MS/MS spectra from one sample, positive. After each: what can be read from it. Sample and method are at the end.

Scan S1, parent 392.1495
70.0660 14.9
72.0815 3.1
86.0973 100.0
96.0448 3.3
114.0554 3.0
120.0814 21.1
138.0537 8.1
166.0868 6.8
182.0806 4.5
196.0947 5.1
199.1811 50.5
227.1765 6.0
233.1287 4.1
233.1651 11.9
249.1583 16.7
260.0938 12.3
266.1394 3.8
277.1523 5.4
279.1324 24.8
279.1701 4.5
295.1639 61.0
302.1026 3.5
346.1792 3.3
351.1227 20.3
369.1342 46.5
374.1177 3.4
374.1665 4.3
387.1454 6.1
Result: By mass alone: 120.0814 C8H10N+, 86.0973 C5H12N+, 70.0660 C4H8N+. Possible markers: 120.0814 (phenylalanine immonium), 86.0973 (leucine or isoleucine immonium). No confident formula. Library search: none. Retention time: 545 s.

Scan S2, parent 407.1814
70.0660 4.8 = C4H8N+
81.0338 2.4
86.0974 6.4 = C5H12N+
165.1015 3.2
194.0821 5.0 = C10H12NO3+
199.1234 11.8 = C13H15N2+
214.1075 6.6 = C10H16NO4+
227.1187 100.0 = C14H15N2O+
245.1302 6.8 = C14H17N2O2+
389.1518 5.8
Result: Best ion formula, uncertain: C20H27N2O7+. This scan alone may not settle the call. Estimated probability 0.77. Retention time: 545 s.

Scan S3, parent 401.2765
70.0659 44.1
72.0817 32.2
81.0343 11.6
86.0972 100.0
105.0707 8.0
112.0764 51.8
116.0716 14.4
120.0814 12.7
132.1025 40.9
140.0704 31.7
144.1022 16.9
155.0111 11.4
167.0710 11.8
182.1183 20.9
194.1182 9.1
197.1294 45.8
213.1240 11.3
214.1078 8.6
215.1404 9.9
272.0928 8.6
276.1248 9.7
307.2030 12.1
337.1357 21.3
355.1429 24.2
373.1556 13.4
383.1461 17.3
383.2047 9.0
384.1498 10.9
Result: By mass alone: 144.1022 C7H14NO2+, 132.1025 C6H14NO2+, 120.0814 C8H10N+, 116.0716 C5H10NO2+, 112.0764 C6H10NO+, 105.0707 C8H9+, 86.0972 C5H12N+, 81.0343 C5H5O+, 72.0817 C4H10N+, 70.0659 C4H8N+. Possible markers: 86.0972 (leucine or isoleucine immonium), 70.0659 (proline immonium). No confident formula. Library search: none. Retention time: 545 s.

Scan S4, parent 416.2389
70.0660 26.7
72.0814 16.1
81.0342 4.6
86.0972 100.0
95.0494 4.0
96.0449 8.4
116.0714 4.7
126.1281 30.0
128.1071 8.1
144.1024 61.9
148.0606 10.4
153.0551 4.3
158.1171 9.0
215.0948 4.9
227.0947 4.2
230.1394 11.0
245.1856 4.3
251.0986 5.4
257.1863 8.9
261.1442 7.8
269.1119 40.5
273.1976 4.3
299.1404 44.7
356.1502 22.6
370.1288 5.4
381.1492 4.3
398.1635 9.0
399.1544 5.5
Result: By mass alone: 144.1024 C7H14NO2+, 128.1071 C7H14NO+, 126.1281 C8H16N+, 96.0449 C5H6NO+, 86.0972 C5H12N+, 72.0814 C4H10N+, 70.0660 C4H8N+. Possible markers: 86.0972 (leucine or isoleucine immonium), 70.0660 (proline immonium). Formula candidates: C19H34N3O7+ (68% of fragment height). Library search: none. Retention time: 545 s.

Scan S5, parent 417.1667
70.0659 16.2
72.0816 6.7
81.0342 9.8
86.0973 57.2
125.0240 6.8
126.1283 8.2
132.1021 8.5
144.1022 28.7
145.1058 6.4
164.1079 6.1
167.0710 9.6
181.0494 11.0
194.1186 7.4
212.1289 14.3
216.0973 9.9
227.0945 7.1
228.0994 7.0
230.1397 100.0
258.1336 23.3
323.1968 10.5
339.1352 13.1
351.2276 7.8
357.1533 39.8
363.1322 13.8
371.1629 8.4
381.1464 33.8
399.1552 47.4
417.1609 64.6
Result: By mass alone: 164.1079 C10H14NO+, 144.1022 C7H14NO2+, 132.1021 C6H14NO2+, 126.1283 C8H16N+, 125.0240 C6H5O3+, 86.0973 C5H12N+, 81.0342 C5H5O+, 72.0816 C4H10N+, 70.0659 C4H8N+. Possible markers: 86.0973 (leucine or isoleucine immonium), 70.0659 (proline immonium). No confident formula. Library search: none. Retention time: 546 s.

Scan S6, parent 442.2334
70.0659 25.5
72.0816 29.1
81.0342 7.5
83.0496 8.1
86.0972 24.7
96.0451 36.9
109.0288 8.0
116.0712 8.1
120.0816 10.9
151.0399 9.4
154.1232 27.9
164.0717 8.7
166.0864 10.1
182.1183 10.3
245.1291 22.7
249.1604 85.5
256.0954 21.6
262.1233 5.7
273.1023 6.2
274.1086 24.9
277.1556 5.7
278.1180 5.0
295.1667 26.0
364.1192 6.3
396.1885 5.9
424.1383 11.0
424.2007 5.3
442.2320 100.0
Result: Formula candidates: C24H32N3O5+ (87% of fragment height). If right, neutral C24H31N3O5, [M+H]+. If C24H32N3O5+: main product ions: 295.1667 C15H23N2O4+, 278.1180 C18H16NO2+, 277.1556 C15H21N2O3+, 274.1086 C15H16NO4+, 262.1233 C18H16NO+, 249.1604 C14H21N2O2+, 245.1291 C14H17N2O2+, 182.1183 C10H16NO2+, 166.0864 C9H12NO2+, 164.0717 C9H10NO2+, 154.1232 C9H16NO+, 151.0399 C8H7O3+, 120.0816 C8H10N+, 116.0712 C5H10NO2+, 109.0288 C6H5O2+, 96.0451 C5H6NO+, 86.0972 C5H12N+, 83.0496 C5H7O+, 81.0342 C5H5O+, 72.0816 C4H10N+, 70.0659 C4H8N+. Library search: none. Retention time: 546 s.

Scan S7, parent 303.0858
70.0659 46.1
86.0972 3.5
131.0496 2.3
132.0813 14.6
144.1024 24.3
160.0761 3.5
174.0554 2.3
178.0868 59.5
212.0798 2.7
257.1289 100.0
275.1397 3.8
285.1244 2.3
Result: By mass alone: 144.1024 C7H14NO2+, 132.0813 C9H10N+, 70.0659 C4H8N+. Possible markers: 70.0659 (proline immonium). No confident formula. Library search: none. Retention time: 545 s.

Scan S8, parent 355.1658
70.0660 10.7 = C4H8N+
81.0343 2.1
84.0452 5.4 = C4H6NO+
86.0972 100.0 = C5H12N+
116.0712 5.2 = C5H10NO2+
120.0812 2.7
126.0557 3.2
129.0665 10.4 = C5H9N2O2+
132.1024 77.1 = C6H14NO2+
144.1026 2.7
180.1028 2.3
197.1290 73.3 = C10H17N2O2+
208.0975 9.9 = C11H14NO3+
214.0658 3.3
215.1399 3.1
225.1245 2.2
227.0812 2.1
230.0817 2.8
259.1088 7.2 = C14H15N2O3+ loss of C6H8O
287.1028 5.1
291.1294 4.4
309.1429 6.2
327.1511 11.6
337.1545 3.0
355.1663 31.7 = C20H23N2O4+ precursor
Result: Best ion formula, uncertain: C20H23N2O4+. This scan alone may not settle the call. Estimated probability 0.59. Retention time: 545 s.

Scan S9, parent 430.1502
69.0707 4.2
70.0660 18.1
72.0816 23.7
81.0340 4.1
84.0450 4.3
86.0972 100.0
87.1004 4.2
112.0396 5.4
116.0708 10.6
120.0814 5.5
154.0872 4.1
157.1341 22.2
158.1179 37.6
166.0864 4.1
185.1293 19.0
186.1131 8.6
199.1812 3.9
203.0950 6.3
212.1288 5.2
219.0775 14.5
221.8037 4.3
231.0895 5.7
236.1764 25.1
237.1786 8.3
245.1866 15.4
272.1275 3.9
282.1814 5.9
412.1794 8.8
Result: By mass alone: 158.1179 C8H16NO2+, 157.1341 C8H17N2O+, 120.0814 C8H10N+, 116.0708 C5H10NO2+, 112.0396 C5H6NO2+, 86.0972 C5H12N+, 72.0816 C4H10N+, 70.0660 C4H8N+. Possible markers: 86.0972 (leucine or isoleucine immonium), 70.0660 (proline immonium). No confident formula. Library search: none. Retention time: 545 s.

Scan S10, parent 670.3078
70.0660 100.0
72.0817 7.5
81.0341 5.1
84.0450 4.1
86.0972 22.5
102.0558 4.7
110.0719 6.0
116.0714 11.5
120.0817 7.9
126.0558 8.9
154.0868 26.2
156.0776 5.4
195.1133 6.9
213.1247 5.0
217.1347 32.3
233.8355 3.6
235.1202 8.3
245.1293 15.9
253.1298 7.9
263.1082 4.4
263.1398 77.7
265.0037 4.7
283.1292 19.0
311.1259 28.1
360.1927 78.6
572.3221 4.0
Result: By mass alone: 156.0776 C6H10N3O2+, 154.0868 C8H12NO2+, 126.0558 C6H8NO2+, 120.0817 C8H10N+, 116.0714 C5H10NO2+, 110.0719 C5H8N3+, 86.0972 C5H12N+, 81.0341 C5H5O+, 70.0660 C4H8N+. Possible markers: 86.0972 (leucine or isoleucine immonium), 70.0660 (proline immonium). Formula candidates: C36H45N3NaO8+ (94% of fragment height). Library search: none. Retention time: 544 s.

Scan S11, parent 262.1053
70.0660 5.8 = C4H8N+
122.0605 4.1 = C7H8NO+
168.0662 4.9 = C8H10NO3+ loss of C6H6O
187.0756 2.8
216.1027 100.0 = C13H14NO2+ loss of CH2O2
217.1064 3.1
218.1188 3.1
234.0775 2.6
244.0977 2.9
262.1079 51.5 = C14H16NO4+ precursor
Result: C14H16NO4+; most likely C14H15NO4 as [M+H]+. No structure assigned. Estimated probability 0.73. Retention time: 546 s.

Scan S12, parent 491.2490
70.0660 100.0 = C4H8N+
72.0815 46.2 = C4H10N+
74.0605 6.3 = C3H8NO+
81.0339 11.5 = C5H5O+
86.0972 32.6 = C5H12N+
95.0625 5.7
112.9199 5.8
116.0709 15.8 = C5H10NO2+
120.0808 11.8 = C8H10N+
128.0708 10.8 = C6H10NO2+
166.0860 6.5
177.0553 30.9 = C10H9O3+
178.0868 8.5 = C10H12NO2+
201.0898 5.4
221.0928 9.7 = C11H13N2O3+
235.1451 13.0 = C13H19N2O2+
263.1400 65.8 = C14H19N2O3+
267.0634 5.8 = C11H11N2O6+
275.1415 6.9
294.9610 6.0
306.1500 6.2
332.1976 15.7 = C18H26N3O3+
337.2587 7.5
350.1025 6.5
381.1454 9.5 = C21H21N2O5+
Result: C24H35N4O7+; most likely C24H34N4O7 as [M+H]+. No structure assigned. Estimated probability 0.89. Retention time: 545 s.
Ranked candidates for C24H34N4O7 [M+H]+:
17% CC(C)C(NC(=O)C(N)CCC(=O)O)C(=O)N1CCCC1C(=O)NC(Cc1ccccc1)C(=O)O (in silico)
10% CCC(C)C(NC(=O)C(N)CC(=O)O)C(=O)N1CCCC1C(=O)NC(Cc1ccccc1)C(=O)O
73% none of these

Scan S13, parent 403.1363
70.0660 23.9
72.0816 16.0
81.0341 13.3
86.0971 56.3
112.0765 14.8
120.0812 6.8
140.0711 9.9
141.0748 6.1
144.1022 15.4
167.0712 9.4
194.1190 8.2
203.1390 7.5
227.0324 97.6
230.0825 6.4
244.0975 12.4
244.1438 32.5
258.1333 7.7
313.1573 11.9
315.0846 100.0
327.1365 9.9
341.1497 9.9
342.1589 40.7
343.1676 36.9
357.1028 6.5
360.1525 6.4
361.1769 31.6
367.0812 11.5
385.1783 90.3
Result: By mass alone: 167.0712 C9H11O3+, 144.1022 C7H14NO2+, 140.0711 C7H10NO2+, 120.0812 C8H10N+, 112.0765 C6H10NO+, 86.0971 C5H12N+, 81.0341 C5H5O+, 72.0816 C4H10N+, 70.0660 C4H8N+. Possible markers: 86.0971 (leucine or isoleucine immonium), 70.0660 (proline immonium). No confident formula. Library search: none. Retention time: 545 s.

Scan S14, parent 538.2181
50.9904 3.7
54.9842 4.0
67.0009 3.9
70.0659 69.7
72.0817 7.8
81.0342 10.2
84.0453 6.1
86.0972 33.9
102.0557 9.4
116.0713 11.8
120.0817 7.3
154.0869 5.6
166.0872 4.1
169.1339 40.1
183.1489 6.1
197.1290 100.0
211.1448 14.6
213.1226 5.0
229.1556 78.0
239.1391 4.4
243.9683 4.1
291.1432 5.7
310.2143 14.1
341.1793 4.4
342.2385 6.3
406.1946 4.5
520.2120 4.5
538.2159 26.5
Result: By mass alone: 169.1339 C9H17N2O+, 154.0869 C8H12NO2+, 120.0817 C8H10N+, 116.0713 C5H10NO2+, 102.0557 C4H8NO2+, 86.0972 C5H12N+, 84.0453 C4H6NO+, 81.0342 C5H5O+, 72.0817 C4H10N+, 70.0659 C4H8N+. Possible markers: 86.0972 (leucine or isoleucine immonium), 70.0659 (proline immonium). Formula candidates: C28H32N3O8+ (91% of fragment height). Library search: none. Retention time: 545 s.

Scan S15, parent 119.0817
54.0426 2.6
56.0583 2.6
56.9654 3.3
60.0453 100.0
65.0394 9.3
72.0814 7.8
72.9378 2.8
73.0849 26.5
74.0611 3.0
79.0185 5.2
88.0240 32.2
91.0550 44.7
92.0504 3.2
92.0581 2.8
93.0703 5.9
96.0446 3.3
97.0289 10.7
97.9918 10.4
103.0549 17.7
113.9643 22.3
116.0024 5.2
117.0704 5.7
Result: Best ion formula, uncertain: C4H11N2O2+. This spectrum alone may not be enough to confirm it. Retention time: 546 s.

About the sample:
Source given for the study: cereal vinegar sediment (food)
Mass spectrometer: Q Exactive HF-X
Study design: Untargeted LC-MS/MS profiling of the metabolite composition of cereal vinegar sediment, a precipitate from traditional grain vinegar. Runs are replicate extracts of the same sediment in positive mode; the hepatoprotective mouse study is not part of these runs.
Run details: method: positive mode, HSS T3, Q Exactive HF-X; extract: 80% methanol; material: cereal vinegar sediment
Dataset: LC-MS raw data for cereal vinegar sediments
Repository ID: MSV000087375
